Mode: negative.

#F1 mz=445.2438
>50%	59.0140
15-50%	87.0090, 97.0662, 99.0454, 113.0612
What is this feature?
Ion formula probably C22H37O9-. Estimated probability 0.75. The spectrum may be mixed. Eluted at 7.7 min. CE 30.
Annotated peaks: 113.0612: C6H9O2- | 99.0454: C5H7O2- | 97.0662: C6H9O- | 87.0090: C3H3O3- | 59.0140: C2H3O2-

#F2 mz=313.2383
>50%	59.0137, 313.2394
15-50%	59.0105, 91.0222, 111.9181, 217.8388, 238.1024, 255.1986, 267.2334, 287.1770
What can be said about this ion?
Ion formula probably C18H33O4-. The spectrum may be mixed. Eluted at 7.8 min. CE 30.

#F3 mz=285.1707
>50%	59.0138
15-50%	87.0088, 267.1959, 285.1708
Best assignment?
Ion formula probably C15H25O5-. Estimated probability 0.62. The spectrum may be mixed. Eluted at 7.7 min. CE 30.
Annotated peaks: 285.1708: precursor | 87.0088: C3H3O3- | 59.0138: C2H3O2-

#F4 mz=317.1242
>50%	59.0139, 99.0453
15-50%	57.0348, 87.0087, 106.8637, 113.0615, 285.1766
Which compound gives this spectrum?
Ion formula probably C14H21O8-. Estimated probability 0.57. The spectrum may be mixed. Eluted at 7.8 min. CE 30.
Annotated peaks: 113.0615: C6H9O2- | 99.0453: C5H7O2- | 87.0087: C3H3O3- | 59.0139: C2H3O2- | 57.0348: C3H5O-

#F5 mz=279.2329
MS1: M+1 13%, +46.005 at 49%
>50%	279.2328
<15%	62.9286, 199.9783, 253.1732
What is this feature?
Ion formula C18H31O2-; adduct and structure open. Possibly formed in the source. Eluted at 7.7 min. CE 30.

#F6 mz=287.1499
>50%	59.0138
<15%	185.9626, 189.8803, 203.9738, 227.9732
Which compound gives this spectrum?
Ion formula probably C14H23O6-. Estimated probability 0.57. The spectrum may be mixed. Eluted at 7.8 min. CE 30.
Annotated peaks: 59.0138: C2H3O2-

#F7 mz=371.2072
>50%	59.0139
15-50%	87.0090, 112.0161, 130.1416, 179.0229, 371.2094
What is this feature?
Ion formula probably C19H31O7-. Estimated probability 0.88. The spectrum may be mixed. Eluted at 7.8 min. CE 30.
Annotated peaks: 371.2094: precursor | 112.0161: C5H4O3-• | 87.0090: C3H3O3- | 59.0139: C2H3O2-

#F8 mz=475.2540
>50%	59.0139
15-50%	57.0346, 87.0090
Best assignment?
Ion formula probably C23H39O10-. Estimated probability 0.85. The spectrum may be mixed. Eluted at 7.7 min. CE 30.
Annotated peaks: 87.0090: C3H3O3- | 59.0139: C2H3O2- | 57.0346: C3H5O-

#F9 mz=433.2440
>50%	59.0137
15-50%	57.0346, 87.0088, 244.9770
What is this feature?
Ion formula probably C21H37O9-. Estimated probability 0.62. The spectrum may be mixed. Eluted at 7.7 min. CE 30.
Annotated peaks: 87.0088: C3H3O3- | 59.0137: C2H3O2- | 57.0346: C3H5O-

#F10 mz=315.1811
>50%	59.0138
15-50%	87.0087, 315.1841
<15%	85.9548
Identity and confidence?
Ion formula probably C16H27O6-. Estimated probability 0.68. The spectrum may be mixed. Eluted at 7.7 min. CE 30.
Annotated peaks: 315.1841: precursor | 87.0087: C3H3O3- | 59.0138: C2H3O2-

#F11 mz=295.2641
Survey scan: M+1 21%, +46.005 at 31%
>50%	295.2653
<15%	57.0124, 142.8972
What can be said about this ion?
Ion formula C19H35O2-; adduct and structure open. This scan alone may not settle the call. Eluted at 7.7 min. CE 30.

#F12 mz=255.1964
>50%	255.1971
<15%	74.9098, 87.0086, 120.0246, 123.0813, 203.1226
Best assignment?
Ion formula probably C15H27O3-. The spectrum may be mixed. Eluted at 7.7 min. CE 30.

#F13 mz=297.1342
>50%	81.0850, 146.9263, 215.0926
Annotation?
Ion formula C15H21O6-; adduct and structure open. This scan alone may not settle the call. The spectrum may be mixed. Eluted at 7.8 min. CE 30.

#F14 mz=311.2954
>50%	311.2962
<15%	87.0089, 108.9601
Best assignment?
Ion formula probably C20H39O2-. This scan alone may not settle the call. The spectrum may be mixed. Eluted at 7.7 min. CE 30.

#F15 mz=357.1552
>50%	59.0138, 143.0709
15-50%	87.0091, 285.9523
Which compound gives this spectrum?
Ion formula probably C17H25O8-. Estimated probability 0.90. The spectrum may be mixed. Eluted at 7.7 min. CE 30.
Annotated peaks: 143.0709: C7H11O3- | 87.0091: C3H3O3- | 59.0138: C2H3O2-

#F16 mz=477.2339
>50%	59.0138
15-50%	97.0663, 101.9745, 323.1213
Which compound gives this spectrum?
Ion formula C22H37O11-; adduct and structure open. This scan alone may not settle the call. Estimated probability 0.94. The spectrum may be mixed. Eluted at 7.7 min. CE 30.
Annotated peaks: 97.0663: C6H9O- | 59.0138: C2H3O2-

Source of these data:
Organism: Caenorhabditis elegans
MS platform: Thermo Orbitrap ID-X Tribrid
Study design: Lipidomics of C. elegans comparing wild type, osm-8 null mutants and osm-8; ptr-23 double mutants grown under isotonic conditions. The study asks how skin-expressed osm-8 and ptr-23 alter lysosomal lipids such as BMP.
Material: whole worms (day 1 adults)
Medium: NGM plates with OP50, 51 mM NaCl
Genotype: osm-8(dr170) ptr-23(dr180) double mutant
Time: day 1 adult
Method: negative mode lipidomics, C18
Title: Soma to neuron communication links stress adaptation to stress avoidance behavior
